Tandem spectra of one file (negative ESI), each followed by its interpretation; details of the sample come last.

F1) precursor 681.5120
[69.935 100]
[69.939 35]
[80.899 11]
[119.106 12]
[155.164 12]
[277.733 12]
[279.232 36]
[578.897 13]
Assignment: Reads as inorganic or metal-containing ion. Confidence 0.65. Eluted at 1089 s. CE 21.5.

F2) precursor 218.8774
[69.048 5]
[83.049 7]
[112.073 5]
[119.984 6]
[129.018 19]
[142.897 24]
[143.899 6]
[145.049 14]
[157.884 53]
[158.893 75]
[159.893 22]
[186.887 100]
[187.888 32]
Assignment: Reads as inorganic or metal-containing ion. Confidence 0.80. Eluted at 1091 s. CE 21.5.

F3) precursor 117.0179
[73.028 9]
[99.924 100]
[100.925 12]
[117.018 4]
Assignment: Reads as inorganic or metal-containing ion. Confidence 0.80. The spectrum may be mixed. Eluted at 1091 s. CE 21.5.

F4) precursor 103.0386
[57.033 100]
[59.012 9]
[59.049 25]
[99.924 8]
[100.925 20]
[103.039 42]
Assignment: Precursor loses CH2O2 to 57.033. The spectrum may be mixed. Eluted at 1091 s. CE 21.5.

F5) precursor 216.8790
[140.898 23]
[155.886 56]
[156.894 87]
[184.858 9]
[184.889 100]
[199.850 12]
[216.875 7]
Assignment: Reads as inorganic or metal-containing ion. Confidence 0.80. Eluted at 1090 s. CE 21.5.

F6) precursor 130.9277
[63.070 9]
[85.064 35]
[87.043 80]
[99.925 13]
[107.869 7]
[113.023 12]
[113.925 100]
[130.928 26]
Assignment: Reads as inorganic or metal-containing ion. Confidence 0.80. The spectrum may be mixed. Eluted at 1091 s. CE 21.5.

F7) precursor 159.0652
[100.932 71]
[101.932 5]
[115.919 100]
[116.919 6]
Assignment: Reads as inorganic or metal-containing ion. Confidence 0.80. The spectrum may be mixed. Eluted at 1090 s. CE 21.5.

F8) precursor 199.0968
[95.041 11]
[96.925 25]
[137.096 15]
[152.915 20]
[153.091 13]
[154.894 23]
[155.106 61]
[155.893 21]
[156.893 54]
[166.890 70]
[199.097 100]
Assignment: Precursor loses CO2 to 155.106. The spectrum may be mixed. Eluted at 1091 s. CE 21.5.

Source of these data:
Sample origin: Solanum lycopersicum
MS platform: Thermo Q Exactive Plus Orbitrap
Study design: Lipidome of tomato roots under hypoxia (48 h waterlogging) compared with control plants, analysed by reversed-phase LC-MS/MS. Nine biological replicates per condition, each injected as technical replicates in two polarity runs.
This injection: treatment: hypoxia (48 h waterlogging); strain: Moneymaker; method: C30 reversed phase, negative mode; material: roots; extract: isopropanol/chloroform/methanol lipid extraction
Data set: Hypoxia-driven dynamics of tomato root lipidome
